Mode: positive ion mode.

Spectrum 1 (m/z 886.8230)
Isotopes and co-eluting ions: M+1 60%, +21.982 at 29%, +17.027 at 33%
**+ (≤ 4 %)** 91.055	107.086	627.532
**++ (4–15 %)** 67.055 [C5H7+]	69.071 [C5H9+]	79.055 [C6H7+]	81.070 [C6H9+]	83.086 [C6H11+]	93.070 [C7H9+]	95.086 [C7H11+]	97.102 [C7H13+]	109.102 [C8H13+]	561.522 [C37H69O3+]	587.540 [C39H71O3+]	599.504
**+++ (15–50 %)** 71.086 [C5H11+]	85.102 [C6H13+]
**++++ (> 50 %)** 589.555 [C39H73O3+]
Annotation: Tentative composition C57H108NO5+. Observed at 16.5 min. Collision energy 40.

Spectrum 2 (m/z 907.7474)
**+++ (15–50 %)** 69.071 [C5H9+]	71.086 [C5H11+]	79.055 [C6H7+]	83.086 [C6H11+]	85.102 [C6H13+]	91.055 [C7H7+]	93.070 [C7H9+]	97.101 [C7H13+]	107.086 [C8H11+]	109.101 [C8H13+]	121.101 [C9H13+]	605.539	625.516 [C36H74KO5+]
**++++ (> 50 %)** 67.055 [C5H7+]	74.097	81.071 [C6H9+]	95.086 [C7H11+]	623.500 [C36H72KO5+]
Annotation: Tentative composition C57H104KO5+. The spectrum may be mixed. Observed at 16.5 min. Collision energy 40.

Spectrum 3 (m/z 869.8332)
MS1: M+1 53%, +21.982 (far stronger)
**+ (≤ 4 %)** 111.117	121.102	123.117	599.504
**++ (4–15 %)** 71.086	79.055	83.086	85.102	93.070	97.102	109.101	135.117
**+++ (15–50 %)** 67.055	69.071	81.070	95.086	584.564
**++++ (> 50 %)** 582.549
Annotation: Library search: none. Formula: undetermined. Low-mass fragments fit 109.101 C8H13+, 97.102 C7H13+, 95.086 C7H11+, 93.070 C7H9+, 85.102 C6H13+, 83.086 C6H11+, 81.070 C6H9+, 79.055 C6H7+, 71.086 C5H11+, 69.071 C5H9+, 67.055 C5H7+. Observed at 16.5 min. Collision energy 40.

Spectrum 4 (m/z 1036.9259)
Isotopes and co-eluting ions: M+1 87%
**+ (≤ 4 %)** 81.070	184.074
**++ (4–15 %)** 74.097 [C4H12N+]	88.112 [C5H14N+]
**+++ (15–50 %)** 85.102 [C6H13+]
**++++ (> 50 %)** 102.128 [C6H16N+]
Annotation: Tentative composition C65H123NNaO6+. Another ion of the same compound would help confirm this. (p = 0.56). Observed at 16.5 min. Collision energy 40.

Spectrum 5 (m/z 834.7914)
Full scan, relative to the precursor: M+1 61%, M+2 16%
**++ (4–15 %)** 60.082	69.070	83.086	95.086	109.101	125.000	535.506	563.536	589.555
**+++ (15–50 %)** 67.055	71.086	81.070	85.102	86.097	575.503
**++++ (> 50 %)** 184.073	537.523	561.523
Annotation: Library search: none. Formula: undetermined. Low-mass fragments fit 109.101 C8H13+, 95.086 C7H11+, 86.097 C5H12N+, 85.102 C6H13+, 81.070 C6H9+, 71.086 C5H11+, 69.070 C5H9+, 67.055 C5H7+. Observed at 16.5 min. Collision energy 40.

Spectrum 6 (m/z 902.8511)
**++ (4–15 %)** 71.086 [C5H11+]	79.055 [C6H7+]	83.086 [C6H11+]	93.070 [C7H9+]	97.102 [C7H13+]	107.086 [C8H11+]	109.101 [C8H13+]	121.101 [C9H13+]	135.116 [C10H15+]	579.534 [C37H71O4+]	629.549
**+++ (15–50 %)** 67.055 [C5H7+]	69.071 [C5H9+]	81.070 [C6H9+]	95.086 [C7H11+]	601.518	605.550 [C39H73O4+]
**++++ (> 50 %)** 603.534 [C39H71O4+]
Annotation: Tentative composition C58H112NO5+. The spectrum may be mixed. Observed at 16.6 min. Collision energy 40.

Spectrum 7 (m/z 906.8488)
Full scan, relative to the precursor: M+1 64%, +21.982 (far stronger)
**++ (4–15 %)** 121.101 [C9H13+]
**+++ (15–50 %)** 69.071 [C5H9+]	79.055 [C6H7+]	82.074	83.086 [C6H11+]	84.089	93.070 [C7H9+]	95.086 [C7H11+]	604.523	605.539 [C38H71NO4+•]	606.551 [C38H72NO4+]	607.551	609.571	633.565
**++++ (> 50 %)** 67.055 [C5H7+]	74.097	81.071 [C6H9+]	88.112
Annotation: Tentative composition C57H112NO6+. (p = 0.80). Observed at 16.5 min. Collision energy 40.

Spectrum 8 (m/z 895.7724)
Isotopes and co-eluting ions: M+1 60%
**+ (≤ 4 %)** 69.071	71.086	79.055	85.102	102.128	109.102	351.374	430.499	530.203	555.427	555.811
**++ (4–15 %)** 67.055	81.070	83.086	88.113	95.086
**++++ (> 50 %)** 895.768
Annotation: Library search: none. Formula: undetermined. Low-mass fragments fit 109.102 C8H13+, 102.128 C6H16N+, 95.086 C7H11+, 88.113 C5H14N+, 85.102 C6H13+, 83.086 C6H11+, 81.070 C6H9+, 79.055 C6H7+, 71.086 C5H11+, 69.071 C5H9+, 67.055 C5H7+. Observed at 16.5 min. Collision energy 40.

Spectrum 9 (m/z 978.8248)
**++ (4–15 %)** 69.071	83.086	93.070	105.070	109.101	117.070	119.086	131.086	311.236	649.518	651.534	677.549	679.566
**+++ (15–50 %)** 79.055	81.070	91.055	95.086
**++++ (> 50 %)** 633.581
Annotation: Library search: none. Formula: undetermined. Low-mass fragments fit 131.086 C10H11+, 119.086 C9H11+, 117.070 C9H9+, 109.101 C8H13+, 105.070 C8H9+, 95.086 C7H11+, 93.070 C7H9+, 91.055 C7H7+, 83.086 C6H11+, 81.070 C6H9+, 79.055 C6H7+, 69.071 C5H9+. Often a marker: 91.055 (benzyl or tropylium); isomers are possible. The spectrum may be mixed. Observed at 16.5 min. Collision energy 40.

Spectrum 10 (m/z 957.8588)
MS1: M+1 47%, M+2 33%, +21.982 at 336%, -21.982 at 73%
**+++ (15–50 %)** 69.071 [C5H9+]	79.055 [C6H7+]	83.086 [C6H11+]	91.055 [C7H7+]	107.086 [C8H11+]	109.101 [C8H13+]	629.543 [C40H71NO4+•]	630.547 [C40H72NO4+]	632.568	633.568 [C40H75NO4+•]	657.569 [C42H75NO4+•]	659.590 [C42H77NO4+•]	660.596 [C42H78NO4+]
**++++ (> 50 %)** 67.055 [C5H7+]	81.070 [C6H9+]	93.070 [C7H9+]	95.086 [C7H11+]	658.575
Annotation: Tentative composition C60H113N2O6+. Another ion of the same compound would help confirm this. (p = 0.79). Observed at 16.4 min. Collision energy 40.

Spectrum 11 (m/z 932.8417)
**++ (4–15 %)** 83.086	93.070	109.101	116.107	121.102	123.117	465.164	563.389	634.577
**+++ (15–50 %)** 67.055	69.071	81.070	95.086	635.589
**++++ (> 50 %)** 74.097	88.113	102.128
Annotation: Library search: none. Formula: undetermined. Low-mass fragments fit 123.117 C9H15+, 121.102 C9H13+, 109.101 C8H13+, 102.128 C6H16N+, 95.086 C7H11+, 93.070 C7H9+, 88.113 C5H14N+, 83.086 C6H11+, 81.070 C6H9+, 74.097 C4H12N+, 69.071 C5H9+, 67.055 C5H7+. The spectrum may be mixed. Observed at 16.5 min. Collision energy 40.

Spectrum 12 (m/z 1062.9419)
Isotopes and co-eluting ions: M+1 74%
**+ (≤ 4 %)** 145.036	263.965	273.002	289.072	452.851	629.542	862.187	1010.587
**++ (4–15 %)** 74.097	88.113
**+++ (15–50 %)** 85.102 [C6H13+]
**++++ (> 50 %)** 102.128
Annotation: Tentative composition C69H124NO6+. (p = 0.79). Observed at 16.5 min. Collision energy 40.

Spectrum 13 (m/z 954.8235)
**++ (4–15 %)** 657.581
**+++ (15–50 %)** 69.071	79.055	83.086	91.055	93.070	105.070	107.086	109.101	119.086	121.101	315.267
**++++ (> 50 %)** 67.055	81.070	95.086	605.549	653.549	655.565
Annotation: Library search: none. Formula: undetermined. Low-mass fragments fit 121.101 C9H13+, 119.086 C9H11+, 109.101 C8H13+, 107.086 C8H11+, 105.070 C8H9+, 95.086 C7H11+, 93.070 C7H9+, 91.055 C7H7+, 83.086 C6H11+, 81.070 C6H9+, 79.055 C6H7+, 69.071 C5H9+, 67.055 C5H7+. Often a marker: 91.055 (benzyl or tropylium); isomers are possible. The spectrum may be mixed. Observed at 16.5 min. Collision energy 40.

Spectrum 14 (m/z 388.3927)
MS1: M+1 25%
**+ (≤ 4 %)** 57.071	59.061	74.097	117.070	133.086	187.144	268.299	357.313	371.226
**++ (4–15 %)** 60.081 [C3H10N+]	89.060	102.128 [C6H16N+]
**+++ (15–50 %)** 58.066 [C3H8N+]	88.113 [C5H14N+]	119.086 [C9H11+]	296.330 [C20H42N+]
**++++ (> 50 %)** 91.055 [C7H7+]	388.393 [precursor]
Annotation: [M]+ of C27H50N; probably N-Benzyldimethylstearyl ammonium, CCCCCCCCCCCCCCCCCC[N+](C)(C)Cc1ccccc1 or a near isomer. Likely class: Benzene and substituted derivatives. (p = 0.80). Observed at 16.5 min. Collision energy 40.
Structure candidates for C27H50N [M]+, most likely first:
N-Benzyldimethylstearyl ammonium, CCCCCCCCCCCCCCCCCC[N+](C)(C)Cc1ccccc1 (0.80)
hexadecyl-dimethyl-(1-phenylpropan-2-yl)azanium, CCCCCCCCCCCCCCCC[N+](C)(C)C(C)Cc1ccccc1 (0.12)
none of these (0.08)

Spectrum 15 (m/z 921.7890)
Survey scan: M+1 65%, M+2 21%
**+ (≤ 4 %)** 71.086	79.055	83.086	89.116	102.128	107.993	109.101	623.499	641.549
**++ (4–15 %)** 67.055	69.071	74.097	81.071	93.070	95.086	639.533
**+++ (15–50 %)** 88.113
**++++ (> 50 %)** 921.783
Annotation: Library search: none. Formula: undetermined. Low-mass fragments fit 109.101 C8H13+, 102.128 C6H16N+, 95.086 C7H11+, 93.070 C7H9+, 88.113 C5H14N+, 83.086 C6H11+, 81.071 C6H9+, 79.055 C6H7+, 74.097 C4H12N+, 71.086 C5H11+, 69.071 C5H9+, 67.055 C5H7+. Observed at 16.6 min. Collision energy 40.

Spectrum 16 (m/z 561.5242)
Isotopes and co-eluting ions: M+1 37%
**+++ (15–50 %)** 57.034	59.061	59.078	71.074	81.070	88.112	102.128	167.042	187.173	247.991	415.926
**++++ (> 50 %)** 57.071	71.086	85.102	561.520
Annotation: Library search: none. Formula: undetermined. Low-mass fragments fit 102.128 C6H16N+, 88.112 C5H14N+, 85.102 C6H13+, 81.070 C6H9+, 71.086 C5H11+, 59.061 C2H7N2+, 57.071 C4H9+, 57.034 C3H5O+. Observed at 16.6 min. Collision energy 40.

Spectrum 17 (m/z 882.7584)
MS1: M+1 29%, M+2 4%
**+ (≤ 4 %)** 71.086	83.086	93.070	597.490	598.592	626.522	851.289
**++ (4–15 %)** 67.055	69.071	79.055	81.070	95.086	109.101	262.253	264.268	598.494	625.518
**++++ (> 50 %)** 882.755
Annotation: Tentative composition C55H102NaO6+. Observed at 16.4 min. Collision energy 40.

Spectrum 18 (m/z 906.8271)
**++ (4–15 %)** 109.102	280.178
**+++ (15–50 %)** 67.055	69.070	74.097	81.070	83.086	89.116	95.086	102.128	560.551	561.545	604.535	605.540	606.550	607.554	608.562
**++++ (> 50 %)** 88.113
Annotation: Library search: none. Formula: undetermined. Low-mass fragments fit 109.102 C8H13+, 102.128 C6H16N+, 95.086 C7H11+, 88.113 C5H14N+, 83.086 C6H11+, 81.070 C6H9+, 74.097 C4H12N+, 69.070 C5H9+, 67.055 C5H7+. The spectrum may be mixed. Observed at 16.5 min. Collision energy 40.

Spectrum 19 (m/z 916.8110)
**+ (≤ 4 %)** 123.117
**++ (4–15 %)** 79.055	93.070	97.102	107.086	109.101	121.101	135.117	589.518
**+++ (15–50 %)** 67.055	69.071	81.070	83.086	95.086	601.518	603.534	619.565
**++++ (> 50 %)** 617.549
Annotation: Tentative composition C58H108NO6+. The selected precursor is its M+2 isotope peak. (p = 0.51) The spectrum may be mixed. Observed at 16.5 min. Collision energy 40.

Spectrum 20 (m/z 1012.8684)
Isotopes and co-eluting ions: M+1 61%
**++ (4–15 %)** 79.055 [C6H7+]	81.070 [C6H9+]	93.070 [C7H9+]	95.086 [C7H11+]	105.070 [C8H9+]	119.086 [C9H11+]	121.101 [C9H13+]	131.085 [C10H11+]	184.073	665.586 [C45H77O3+]	691.604 [C47H79O3+]	697.516
**+++ (15–50 %)** 71.086 [C5H11+]	85.102 [C6H13+]	91.055 [C7H7+]	102.128 [C6H16N+]	667.602 [C45H79O3+]
**++++ (> 50 %)** 88.113 [C5H14N+]
Annotation: Tentative composition C67H114NO5+. Another ion of the same compound would help confirm this. (p = 0.86). Observed at 16.5 min. Collision energy 40.

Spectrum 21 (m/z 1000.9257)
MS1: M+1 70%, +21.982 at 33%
**++ (4–15 %)** 88.113
**+++ (15–50 %)** 85.102 [C6H13+]
**++++ (> 50 %)** 102.128
Annotation: Tentative composition C64H122NO6+. Likely class: Glycerolipids. (p = 0.83). Observed at 16.5 min. Collision energy 40.

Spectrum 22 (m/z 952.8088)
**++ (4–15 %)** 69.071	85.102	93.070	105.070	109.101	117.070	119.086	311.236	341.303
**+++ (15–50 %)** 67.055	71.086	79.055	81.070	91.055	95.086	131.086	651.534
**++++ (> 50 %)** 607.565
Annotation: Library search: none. Formula: undetermined. Low-mass fragments fit 131.086 C10H11+, 119.086 C9H11+, 117.070 C9H9+, 109.101 C8H13+, 105.070 C8H9+, 95.086 C7H11+, 93.070 C7H9+, 91.055 C7H7+, 85.102 C6H13+, 81.070 C6H9+, 79.055 C6H7+, 71.086 C5H11+, 69.071 C5H9+, 67.055 C5H7+. Often a marker: 91.055 (benzyl or tropylium); isomers are possible. The spectrum may be mixed. Observed at 16.5 min. Collision energy 40.

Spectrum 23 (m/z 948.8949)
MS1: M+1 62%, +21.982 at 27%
**++ (4–15 %)** 74.097	88.113
**+++ (15–50 %)** 85.102 [C6H13+]
**++++ (> 50 %)** 102.128
Annotation: Tentative composition C60H118NO6+. (p = 0.60). Observed at 16.5 min. Collision energy 40.

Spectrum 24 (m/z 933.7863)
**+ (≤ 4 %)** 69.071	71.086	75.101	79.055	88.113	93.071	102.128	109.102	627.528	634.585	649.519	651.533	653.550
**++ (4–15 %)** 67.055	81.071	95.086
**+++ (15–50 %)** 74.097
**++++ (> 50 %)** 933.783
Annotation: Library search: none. Formula: undetermined. Low-mass fragments fit 109.102 C8H13+, 102.128 C6H16N+, 95.086 C7H11+, 93.071 C7H9+, 88.113 C5H14N+, 81.071 C6H9+, 79.055 C6H7+, 74.097 C4H12N+, 71.086 C5H11+, 69.071 C5H9+, 67.055 C5H7+. The spectrum may be mixed. Observed at 16.5 min. Collision energy 40.

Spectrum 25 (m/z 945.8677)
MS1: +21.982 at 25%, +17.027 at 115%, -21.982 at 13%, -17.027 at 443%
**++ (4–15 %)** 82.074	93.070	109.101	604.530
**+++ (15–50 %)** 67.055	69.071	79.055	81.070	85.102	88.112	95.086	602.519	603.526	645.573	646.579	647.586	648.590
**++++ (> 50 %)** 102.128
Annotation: Tentative composition C60H114NO6+. The selected precursor is its M+1 isotope peak. (p = 0.79). Observed at 16.5 min. Collision energy 40.

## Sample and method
Species: Mus musculus
MS platform: Thermo Q Exactive Plus Orbitrap
Run details: time: 3 days post-surgery; treatment: sham surgery (control); method: positive ion mode, reversed phase C18; material: heart; genotype: Fgf21 floxed control (wild type); sample source: Heart
Project: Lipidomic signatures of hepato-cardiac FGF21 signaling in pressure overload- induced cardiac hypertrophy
